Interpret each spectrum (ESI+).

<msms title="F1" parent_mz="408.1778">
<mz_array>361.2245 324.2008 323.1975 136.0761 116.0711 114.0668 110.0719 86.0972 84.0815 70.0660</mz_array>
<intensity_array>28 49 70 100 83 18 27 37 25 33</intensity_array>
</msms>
C19H26N3O7+; most likely C19H25N3O7 as [M+H]+. No structure assigned. Class: Carboxylic acids and derivatives. tR 8.9 min.
Candidates for C19H25N3O7 [M+H]+, with the chance of each: Glu-Tyr-Pro, NC(CCC(=O)O)C(=O)NC(Cc1ccc(O)cc1)C(=O)N1CCCC1C(=O)O (13%) | Tyr-Glu-Pro, NC(Cc1ccc(O)cc1)C(=O)NC(CCC(=O)O)C(=O)N1CCCC1C(=O)O (7%) | CC(C(=O)O)C(NC(=O)C(N)Cc1ccc(O)cc1)C(=O)N1CCCC1C(=O)O (in silico) (4%) | not listed (76%)
Annotated peaks: 136.0761 C8H10NO+ | 116.0711 C5H10NO2+ | 114.0668 C4H8N3O+ | 110.0719 C5H8N3+ | 86.0972 C5H12N+ | 84.0815 C5H10N+ | 70.0660 C4H8N+

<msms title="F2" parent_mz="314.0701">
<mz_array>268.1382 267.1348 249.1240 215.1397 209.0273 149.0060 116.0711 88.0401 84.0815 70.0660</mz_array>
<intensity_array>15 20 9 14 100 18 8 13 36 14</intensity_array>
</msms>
C13H16NO6S+; most likely C13H15NO6S as [M+H]+. No structure assigned. tR 8.9 min.
Annotated peaks: 209.0273 C10H9O3S+ | 149.0060 C8H5OS+ | 116.0711 C5H10NO2+ | 88.0401 C3H6NO2+ | 84.0815 C5H10N+ | 70.0660 C4H8N+

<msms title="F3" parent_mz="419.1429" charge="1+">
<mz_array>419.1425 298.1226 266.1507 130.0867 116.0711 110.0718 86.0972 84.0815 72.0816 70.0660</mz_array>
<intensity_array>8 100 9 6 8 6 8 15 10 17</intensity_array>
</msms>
Low-mass fragments fit 116.0711 C5H10NO2+, 86.0972 C5H12N+, 84.0815 C5H10N+, 72.0816 C4H10N+, 70.0660 C4H8N+. Possible markers: 84.0815 (lysine or pipecolate immonium), 70.0660 (proline immonium). Formula candidates: C16H27N4O5S2+ (score 0.09, explains 100%). tR 8.9 min.

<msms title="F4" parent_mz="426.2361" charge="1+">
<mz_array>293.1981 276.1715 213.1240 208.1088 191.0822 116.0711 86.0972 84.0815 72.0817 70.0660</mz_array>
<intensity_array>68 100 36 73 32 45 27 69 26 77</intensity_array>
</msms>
Ion formula probably C19H32N5O6+. Another ion of the same compound would help confirm this. tR 8.9 min.
Annotated peaks: 276.1715 C15H22N3O2+ | 213.1240 C10H17N2O3+ | 208.1088 C10H14N3O2+ | 191.0822 C10H11N2O2+ | 116.0711 C5H10NO2+ | 86.0972 C5H12N+ | 84.0815 C5H10N+ | 72.0817 C4H10N+ | 70.0660 C4H8N+

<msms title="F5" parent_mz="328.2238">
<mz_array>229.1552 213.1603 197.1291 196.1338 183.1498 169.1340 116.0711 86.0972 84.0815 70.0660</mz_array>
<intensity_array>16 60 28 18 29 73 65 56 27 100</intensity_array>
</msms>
[M+H]+ of C16H29N3O4; a weak lead is Leu-Val-Pro, CC(C)CC(N)C(=O)NC(C(=O)N1CCCC1C(=O)O)C(C)C or something close to it. tR 8.9 min.
Candidates for C16H29N3O4 [M+H]+, with the chance of each: Ile-Val-Pro, CCC(C)C(N)C(=O)NC(C(=O)N1CCCC1C(=O)O)C(C)C (14%) | Leu-Val-Pro, CC(C)CC(N)C(=O)NC(C(=O)N1CCCC1C(=O)O)C(C)C (6%) | Val-Ile-Pro, CCC(C)C(NC(=O)C(N)C(C)C)C(=O)N1CCCC1C(=O)O (6%) | not listed (74%)
Annotated peaks: 229.1552 C11H21N2O3+ (loss of C5H9NO) | 213.1603 C11H21N2O2+ | 197.1291 C10H17N2O2+ | 196.1338 C11H18NO2+ | 183.1498 C10H19N2O+ | 169.1340 C9H17N2O+ | 116.0711 C5H10NO2+ | 86.0972 C5H12N+ | 84.0815 C5H10N+ | 70.0660 C4H8N+

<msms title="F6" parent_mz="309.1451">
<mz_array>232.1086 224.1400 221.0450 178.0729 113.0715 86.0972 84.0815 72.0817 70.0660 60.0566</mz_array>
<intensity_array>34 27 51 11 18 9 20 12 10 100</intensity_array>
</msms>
Ion formula probably C15H21N2O5+. tR 8.9 min.
Annotated peaks: 221.0450 C11H9O5+ (loss of C4H12N2) | 113.0715 C5H9N2O+ | 86.0972 C5H12N+ | 84.0815 C5H10N+ | 72.0817 C4H10N+ | 70.0660 C4H8N+

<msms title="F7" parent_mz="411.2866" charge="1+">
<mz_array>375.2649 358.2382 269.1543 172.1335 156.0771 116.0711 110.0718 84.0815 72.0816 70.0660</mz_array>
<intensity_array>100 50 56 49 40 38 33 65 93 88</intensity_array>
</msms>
C22H39N2O5+; most likely C22H38N2O5 as [M+H]+. No structure assigned. tR 8.9 min.
Annotated peaks: 375.2649 C22H35N2O3+ (loss of 2 H2O) | 358.2382 C22H32NO3+ (loss of 2 H2O + NH3) | 172.1335 C9H18NO2+ | 116.0711 C5H10NO2+ | 84.0815 C5H10N+ | 72.0816 C4H10N+ | 70.0660 C4H8N+

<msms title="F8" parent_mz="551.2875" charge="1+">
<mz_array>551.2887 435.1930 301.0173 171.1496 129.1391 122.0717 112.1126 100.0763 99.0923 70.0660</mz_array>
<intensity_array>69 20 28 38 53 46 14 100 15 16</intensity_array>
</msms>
Formula candidates: C30H39N4O6+ (score 0.64, explains 94%). Top candidate: [M+H]+ of C30H38N4O6. If C30H39N4O6+: assigned ions: 435.1930 C25H27N2O5+, 171.1496 C9H19N2O+, 129.1391 C7H17N2+, 122.0717 C6H8N3+, 112.1126 C7H14N+, 100.0763 C5H10NO+, 99.0923 C5H11N2+, 70.0660 C4H8N+. tR 8.9 min.

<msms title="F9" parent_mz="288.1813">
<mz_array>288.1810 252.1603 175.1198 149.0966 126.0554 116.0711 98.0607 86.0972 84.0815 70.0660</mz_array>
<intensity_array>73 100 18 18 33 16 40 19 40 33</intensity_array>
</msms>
C14H26NO5+; most likely C14H25NO5 as [M+H]+. No structure assigned. tR 8.9 min.
Annotated peaks: 288.1810 C14H26NO5+ precursor | 252.1603 C14H22NO3+ (loss of 2 H2O) | 149.0966 C10H13O+ | 126.0554 C6H8NO2+ | 116.0711 C5H10NO2+ | 98.0607 C5H8NO+ | 86.0972 C5H12N+ | 84.0815 C5H10N+ | 70.0660 C4H8N+

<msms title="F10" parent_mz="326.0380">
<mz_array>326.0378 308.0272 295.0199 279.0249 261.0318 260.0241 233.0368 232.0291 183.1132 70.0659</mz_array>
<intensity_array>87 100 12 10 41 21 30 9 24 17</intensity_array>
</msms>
Tentatively Urothion, CSc1c(C(O)CO)sc2nc3nc(N)[nH]c(=O)c3nc12 (C11H11N5O3S2, [M+H]+). tR 8.9 min.
Candidates for C11H11N5O3S2 [M+H]+, with the chance of each: Urothion, CSc1c(C(O)CO)sc2nc3nc(N)[nH]c(=O)c3nc12 (58%) | not listed (42%)
Annotated peaks: 326.0378 C11H12N5O3S2+ precursor | 308.0272 C11H10N5O2S2+ (loss of H2O) | 295.0199 C10H9N5O2S2+• | 261.0318 C10H7N5O2S+• | 260.0241 C10H6N5O2S+ (loss of CH6OS) | 233.0368 C9H7N5OS+• | 232.0291 C9H6N5OS+ (loss of C2H6O2S) | 70.0659 C4H8N+

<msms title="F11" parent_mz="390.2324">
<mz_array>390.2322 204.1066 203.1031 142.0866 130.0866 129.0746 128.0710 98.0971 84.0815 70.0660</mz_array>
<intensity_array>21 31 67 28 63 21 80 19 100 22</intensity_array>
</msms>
C18H33N2O7+; most likely C18H32N2O7 as [M+H]+. No structure assigned. Class: Carboxylic acids and derivatives. The selected precursor is its M+1 isotope peak. tR 8.9 min.

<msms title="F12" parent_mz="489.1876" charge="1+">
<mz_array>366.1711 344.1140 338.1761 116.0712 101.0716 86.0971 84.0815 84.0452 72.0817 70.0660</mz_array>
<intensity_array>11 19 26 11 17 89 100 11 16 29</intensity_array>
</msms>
Low-mass fragments fit 116.0712 C5H10NO2+, 101.0716 C4H9N2O+, 86.0971 C5H12N+, 84.0815 C5H10N+, 84.0452 C4H6NO+, 72.0817 C4H10N+, 70.0660 C4H8N+. Possible markers: 86.0971 (leucine or isoleucine immonium), 84.0815 (lysine or pipecolate immonium), 70.0660 (proline immonium). Formula candidates: C24H29N2O9+ (score 0.37, explains 97%). tR 8.9 min.

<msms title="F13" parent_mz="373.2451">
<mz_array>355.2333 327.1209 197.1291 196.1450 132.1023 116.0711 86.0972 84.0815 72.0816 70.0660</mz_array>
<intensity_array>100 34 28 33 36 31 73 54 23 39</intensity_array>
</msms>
Composition C17H33N4O5+; not identified further. tR 8.9 min.
Annotated peaks: 197.1291 C10H17N2O2+ | 196.1450 C10H18N3O+ | 132.1023 C6H14NO2+ | 116.0711 C5H10NO2+ | 86.0972 C5H12N+ | 84.0815 C5H10N+ | 72.0816 C4H10N+ | 70.0660 C4H8N+

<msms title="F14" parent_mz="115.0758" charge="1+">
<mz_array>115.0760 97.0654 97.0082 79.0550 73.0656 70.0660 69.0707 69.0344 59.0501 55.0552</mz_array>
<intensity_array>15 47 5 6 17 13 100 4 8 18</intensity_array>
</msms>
Neutral losses: H2O to 97.0654, C2H2O to 73.0656, CH2O2 to 69.0707, C2H4O2 to 55.0552. Low-mass fragments fit 97.0654 C6H9O+, 73.0656 C4H9O+, 70.0660 C4H8N+, 69.0707 C5H9+, 59.0501 C3H7O+, 55.0552 C4H7+. tR 8.9 min.

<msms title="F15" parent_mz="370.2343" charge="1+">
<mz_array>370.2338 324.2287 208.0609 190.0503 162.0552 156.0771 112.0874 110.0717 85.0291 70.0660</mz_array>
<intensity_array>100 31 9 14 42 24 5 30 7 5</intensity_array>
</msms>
Ion formula probably C18H32N3O5+. A better scan would help confirm this. tR 9.0 min.
Annotated peaks: 370.2338 C18H32N3O5+ precursor | 324.2287 C17H30N3O3+ (loss of CH2O2) | 190.0503 C10H8NO3+ | 162.0552 C9H8NO2+ | 156.0771 C6H10N3O2+ | 112.0874 C5H10N3+ | 110.0717 C5H8N3+ | 85.0291 C4H5O2+ | 70.0660 C4H8N+

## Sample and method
Species: Mus musculus
Acquired on: Q-Exactive
Preparation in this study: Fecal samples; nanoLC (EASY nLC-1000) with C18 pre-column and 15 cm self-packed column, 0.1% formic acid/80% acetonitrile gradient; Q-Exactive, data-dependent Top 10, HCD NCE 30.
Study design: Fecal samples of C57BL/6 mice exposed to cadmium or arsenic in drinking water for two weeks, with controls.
Method: nanoLC Q-Exactive positive DDA
Time: 2 weeks exposure
Medium: drinking water
Material: feces
Strain: C57BL/6
Project: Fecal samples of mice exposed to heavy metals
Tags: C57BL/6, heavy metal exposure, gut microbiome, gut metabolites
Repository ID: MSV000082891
